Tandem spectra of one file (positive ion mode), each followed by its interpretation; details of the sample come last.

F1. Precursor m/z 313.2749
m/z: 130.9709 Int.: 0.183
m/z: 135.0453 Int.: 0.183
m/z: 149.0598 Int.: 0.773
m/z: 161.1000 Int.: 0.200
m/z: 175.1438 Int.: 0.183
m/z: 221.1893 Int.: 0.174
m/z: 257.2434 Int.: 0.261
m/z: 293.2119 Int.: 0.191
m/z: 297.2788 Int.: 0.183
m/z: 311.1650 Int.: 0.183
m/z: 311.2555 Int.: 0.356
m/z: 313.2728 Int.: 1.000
Best ion formula, uncertain: C19H37O3+. Another ion of the same compound would help confirm this. RT = 427 s

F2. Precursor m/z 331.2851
m/z: 95.0836 Int.: 0.153 C7H11+
m/z: 105.0329 Int.: 0.198
m/z: 109.1003 Int.: 0.105 C8H13+
m/z: 111.1148 Int.: 0.131 C8H15+
m/z: 123.1160 Int.: 0.131 C9H15+
m/z: 139.1461 Int.: 0.112 C10H19+
m/z: 149.0595 Int.: 0.745
m/z: 150.0602 Int.: 0.192
m/z: 221.2248 Int.: 0.163 C16H29+
m/z: 239.2342 Int.: 0.361 C16H31O+ loss of C3H8O3
m/z: 240.2396 Int.: 0.179
m/z: 257.2467 Int.: 0.271 C16H33O2+ loss of C3H6O2
m/z: 313.2723 Int.: 1.000 C19H37O3+ loss of H2O
m/z: 314.2756 Int.: 0.262
A weak lead: MG 16:0, C19H38O4, [M+H]+. Estimated probability 0.64. RT = 426 s

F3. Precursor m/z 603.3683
m/z: 124.0784 Int.: 0.109
m/z: 133.0847 Int.: 0.426
m/z: 146.0916 Int.: 0.211
m/z: 155.0947 Int.: 0.126
m/z: 177.1122 Int.: 0.369
m/z: 199.1219 Int.: 0.126
m/z: 212.1333 Int.: 0.137
m/z: 221.1397 Int.: 0.114
m/z: 265.1611 Int.: 0.226 C12H25O6+
m/z: 308.1411 Int.: 0.120
m/z: 313.1758 Int.: 1.000
m/z: 314.1788 Int.: 0.326
m/z: 315.1780 Int.: 0.100
m/z: 371.2330 Int.: 0.097
Composition C36H52NaO6+; not identified further. A better scan would help confirm this. Estimated probability 0.93. RT = 431 s

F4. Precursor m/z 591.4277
m/z: 107.0499 Int.: 0.037
m/z: 121.1001 Int.: 0.034
m/z: 124.0793 Int.: 0.046
m/z: 166.0897 Int.: 0.033
m/z: 177.1103 Int.: 0.031
m/z: 199.1235 Int.: 0.037
m/z: 221.1364 Int.: 0.043
m/z: 301.2110 Int.: 0.053 C20H29O2+
m/z: 411.3609 Int.: 1.000 C29H47O+
m/z: 412.3655 Int.: 0.334
m/z: 413.3694 Int.: 0.054
m/z: 429.3699 Int.: 0.117 C29H49O2+
m/z: 430.3729 Int.: 0.042
m/z: 591.4198 Int.: 0.096 precursor
Ion C35H59O7+, likely [M+H]+ of C35H58O7; structure open. Estimated probability 0.90. RT = 434 s.
Chance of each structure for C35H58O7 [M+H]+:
- CCC(CCC(C)C1CCC2C3C(=O)C=C4CC(OC5OC(CO)C(O)C(O)C5O)CCC4(C)C3CCC12C)C(C)C, p=0.47
- none of these, p=0.53

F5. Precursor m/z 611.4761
m/z: 102.0667 Int.: 0.335
m/z: 124.0802 Int.: 0.451
m/z: 133.0848 Int.: 1.000 C6H13O3+
m/z: 146.0937 Int.: 0.331
m/z: 155.0970 Int.: 0.293
m/z: 168.1053 Int.: 0.285
m/z: 177.1110 Int.: 0.902 C8H17O4+
m/z: 178.1126 Int.: 0.114
m/z: 190.1192 Int.: 0.141
m/z: 199.1248 Int.: 0.385
m/z: 221.1374 Int.: 0.566 C10H21O5+
m/z: 243.1496 Int.: 0.237
m/z: 265.1624 Int.: 0.203 C12H25O6+
m/z: 611.4719 Int.: 0.189 precursor
Best ion formula, uncertain: C32H67O10+. A better scan would help confirm this. Estimated probability 0.78. RT = 437 s.
Chance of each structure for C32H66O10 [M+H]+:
- CCCCCCCCCCCCCCOCCOCCOCCOCCOCCOCCOCCOCCOCCO, p=0.27
- CC(C)(C)OCCCCCCCCCCCCOCCOCCOCCOCCOCCOCCOCCOCCO, p=0.04
- CCCCCCCCCCCCOCCC(C)OCCOCCOCCOCCOCCOCCOCCOCCO, p=0.03
- none of these, p=0.66

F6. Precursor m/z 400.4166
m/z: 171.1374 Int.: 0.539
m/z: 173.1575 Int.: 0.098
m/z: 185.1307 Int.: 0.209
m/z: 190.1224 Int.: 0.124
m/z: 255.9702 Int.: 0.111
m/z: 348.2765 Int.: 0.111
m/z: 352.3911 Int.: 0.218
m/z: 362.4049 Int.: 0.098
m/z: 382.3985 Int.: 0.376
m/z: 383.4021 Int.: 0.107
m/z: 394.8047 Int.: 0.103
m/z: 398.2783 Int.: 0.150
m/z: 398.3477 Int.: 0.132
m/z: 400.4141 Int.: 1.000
Best ion formula, uncertain: C25H54NO2+. A better scan would help confirm this. RT = 444 s

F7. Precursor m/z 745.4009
m/z: 105.0356 Int.: 0.046
m/z: 177.1106 Int.: 0.042
m/z: 204.0789 Int.: 0.044
m/z: 232.0741 Int.: 0.137
m/z: 233.0767 Int.: 0.091 C11H14NaO4+
m/z: 250.0849 Int.: 0.072
m/z: 251.0865 Int.: 0.053 C20H11+
m/z: 252.1628 Int.: 0.037
m/z: 277.0930 Int.: 0.040
m/z: 384.1912 Int.: 1.000
m/z: 385.1967 Int.: 0.225
m/z: 386.1971 Int.: 0.052
m/z: 402.1956 Int.: 0.070
m/z: 562.7986 Int.: 0.040
Best ion formula, uncertain: C48H54N2NaO4+. A better scan would help confirm this. Estimated probability 0.77. RT = 440 s

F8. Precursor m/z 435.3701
m/z: 115.0761 Int.: 0.188 C6H11O2+
m/z: 117.0892 Int.: 0.385 C6H13O2+
m/z: 127.1477 Int.: 0.145 C9H19+
m/z: 133.0846 Int.: 0.791
m/z: 151.0977 Int.: 0.192
m/z: 175.1341 Int.: 0.252
m/z: 177.1126 Int.: 0.402
m/z: 195.1173 Int.: 0.150
m/z: 221.1360 Int.: 0.167
m/z: 239.1503 Int.: 1.000 C10H23O6+
m/z: 240.1475 Int.: 0.252
m/z: 329.3024 Int.: 0.184 C20H41O3+
m/z: 397.1979 Int.: 0.188
m/z: 435.3658 Int.: 0.829 precursor
Ion C24H51O6+, likely [M+H]+ of C24H50O6; structure open. Estimated probability 0.75. RT = 442 s.
Chance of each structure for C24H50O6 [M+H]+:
- CCCCCCCCCCCCCCOCCOCCOCCOCCOCCO, p=0.47
- none of these, p=0.53

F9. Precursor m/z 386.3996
m/z: 107.0673 Int.: 0.121
m/z: 108.0684 Int.: 0.095
m/z: 109.1043 Int.: 0.085
m/z: 169.0461 Int.: 0.114
m/z: 222.1424 Int.: 0.069
m/z: 298.1621 Int.: 0.088
m/z: 323.1563 Int.: 0.069
m/z: 338.3342 Int.: 0.069
m/z: 347.6682 Int.: 0.075
m/z: 350.3754 Int.: 0.069 C24H48N+ loss of 2 H2O
m/z: 366.3576 Int.: 0.069
m/z: 368.3867 Int.: 1.000 C24H50NO+ loss of H2O
m/z: 369.3873 Int.: 0.389
m/z: 386.3962 Int.: 0.951 precursor
Best ion formula, uncertain: C24H52NO2+. Estimated probability 0.63. RT = 425 s

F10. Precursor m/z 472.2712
m/z: 91.0530 Int.: 0.769 C7H7+
m/z: 111.1138 Int.: 0.273
m/z: 129.1321 Int.: 0.175
m/z: 195.1198 Int.: 0.336 C8H19O5+
m/z: 199.1685 Int.: 1.000 C12H23O2+
m/z: 200.1743 Int.: 0.210
m/z: 219.1725 Int.: 0.336 C15H23O+
m/z: 233.1962 Int.: 0.182
m/z: 257.0808 Int.: 0.301 C15H13O4+
m/z: 258.0814 Int.: 0.217
m/z: 367.1854 Int.: 0.399 C23H27O4+
m/z: 368.1971 Int.: 0.315 C26H26NO+
m/z: 392.3731 Int.: 0.336
m/z: 453.3542 Int.: 0.259
Best ion formula, uncertain: C27H38NO6+. Estimated probability 0.58. RT = 434 s

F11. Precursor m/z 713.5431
m/z: 115.1109 Int.: 0.406 C7H15O+
m/z: 116.1164 Int.: 0.109
m/z: 117.0900 Int.: 0.315 C6H13O2+
m/z: 133.0840 Int.: 0.159 C6H13O3+
m/z: 159.1416 Int.: 0.121
m/z: 173.1528 Int.: 1.000 C10H21O2+
m/z: 174.1572 Int.: 0.300
m/z: 231.1940 Int.: 0.600 C13H27O3+
m/z: 233.1734 Int.: 0.124 C12H25O4+
m/z: 289.2347 Int.: 0.226 C16H33O4+
m/z: 347.2742 Int.: 0.109
m/z: 405.3182 Int.: 0.121 C22H45O6+
m/z: 541.3884 Int.: 0.109 C27H57O10+
m/z: 696.4568 Int.: 0.121
Ion C37H77O12+, likely [M+H]+ of C37H76O12; structure open. Class: Organooxygen compounds. Estimated probability 0.79. RT = 426 s.
Chance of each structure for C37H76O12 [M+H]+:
- CCCCOCC(C)OCC(C)OCC(C)OCC(C)OCC(C)OCC(C)OCC(C)OCC(C)OCC(C)OCC(C)OCC(C)O, p=0.21
- CCCCOC(C)COC(C)COC(C)COC(C)COC(C)COC(C)COC(C)COC(C)COC(C)COC(C)COC(C)CO, p=0.15
- CCCCOCCCOCCCOCCCOCCCOCCCOCCCOCCCOCCCOCCCOCCCOCCCO, p=0.03
- none of these, p=0.61

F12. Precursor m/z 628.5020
m/z: 102.0671 Int.: 0.294
m/z: 124.0803 Int.: 0.477
m/z: 133.0851 Int.: 0.954 C6H13O3+
m/z: 146.0931 Int.: 0.539
m/z: 155.0971 Int.: 0.251
m/z: 168.1055 Int.: 0.237
m/z: 177.1111 Int.: 1.000 C8H17O4+
m/z: 199.1246 Int.: 0.270
m/z: 221.1373 Int.: 0.356 C10H21O5+
m/z: 232.1266 Int.: 0.179
m/z: 243.1494 Int.: 0.239
m/z: 254.1416 Int.: 0.146
m/z: 611.4730 Int.: 0.225 C32H67O10+ loss of NH3
m/z: 628.4974 Int.: 0.744 precursor
Tentatively CCCCCCCCCCCCCCOCCOCCOCCOCCOCCOCCOCCOCCOCCO or a related isomer (C32H66O10, [M+NH4]+). Estimated probability 0.69. RT = 436 s.
Chance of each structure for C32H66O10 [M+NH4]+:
- CCCCCCCCCCCCCCOCCOCCOCCOCCOCCOCCOCCOCCOCCO, p=0.69
- none of these, p=0.31

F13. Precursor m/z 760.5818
m/z: 133.0843 Int.: 0.104 C6H13O3+
m/z: 146.0905 Int.: 0.050
m/z: 155.0960 Int.: 0.030
m/z: 168.1026 Int.: 0.033 C9H14NO2+
m/z: 177.1101 Int.: 0.056 C8H17O4+
m/z: 190.1209 Int.: 0.035 C12H16NO+
m/z: 199.1207 Int.: 0.046
m/z: 221.1370 Int.: 0.048 C10H21O5+
m/z: 243.1500 Int.: 0.058
m/z: 285.2747 Int.: 0.035 C18H37O2+
m/z: 743.5446 Int.: 0.141 C38H79O13+ loss of NH3
m/z: 744.5533 Int.: 0.070
m/z: 758.5964 Int.: 0.062
m/z: 760.5773 Int.: 1.000 precursor
Best ion formula, uncertain: C38H82NO13+. Estimated probability 0.58. RT = 433 s

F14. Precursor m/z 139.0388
m/z: 77.0224 Int.: 0.039
m/z: 92.9640 Int.: 0.034
m/z: 93.0331 Int.: 0.036
m/z: 112.0866 Int.: 0.038
m/z: 116.9709 Int.: 0.034
m/z: 120.9890 Int.: 0.047
m/z: 121.0273 Int.: 1.000 C7H5O2+ loss of H2O
m/z: 122.0326 Int.: 0.150
m/z: 126.9656 Int.: 0.034
m/z: 129.9512 Int.: 0.041
m/z: 139.0368 Int.: 0.233 precursor
Ion C7H7O3+, likely [M+H]+ of C7H6O3; structure open. A better scan would help confirm this. Estimated probability 0.78. RT = 445 s.
Chance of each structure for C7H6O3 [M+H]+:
- Salicylic acid, O=C(O)c1ccccc1O, p=0.33
- 3-(furan-2-yl)prop-2-enoic acid, O=C(O)C=Cc1ccco1, p=0.03
- none of these, p=0.64

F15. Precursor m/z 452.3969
m/z: 133.0854 Int.: 0.247
m/z: 157.1208 Int.: 0.137 C9H17O2+
m/z: 175.1297 Int.: 0.069
m/z: 177.1138 Int.: 0.154
m/z: 197.2234 Int.: 0.060 C14H29+
m/z: 221.1420 Int.: 0.067
m/z: 239.1478 Int.: 0.507 C10H23O6+
m/z: 285.2747 Int.: 0.079
m/z: 391.3425 Int.: 0.062 C22H47O5+ loss of C2H7NO
m/z: 413.3814 Int.: 0.088
m/z: 435.3661 Int.: 1.000 C24H51O6+ loss of NH3
m/z: 436.3708 Int.: 0.204
m/z: 437.3667 Int.: 0.120
m/z: 452.3909 Int.: 0.075 precursor
Tentatively CCCCCCCCCCCCCCOCCOCCOCCOCCOCCO or a related isomer (C24H50O6, [M+NH4]+). Class: Organooxygen compounds. Estimated probability 0.54. RT = 441 s.
Chance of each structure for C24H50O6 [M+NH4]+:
- CCCCCCCCCCCCCCOCCOCCOCCOCCOCCO, p=0.54
- none of these, p=0.46

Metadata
Sample origin: Homo sapiens
MS platform: maXis
Preparation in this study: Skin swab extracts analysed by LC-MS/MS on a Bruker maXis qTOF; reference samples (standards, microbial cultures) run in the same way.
Sample metadata: material: skin swab
Study: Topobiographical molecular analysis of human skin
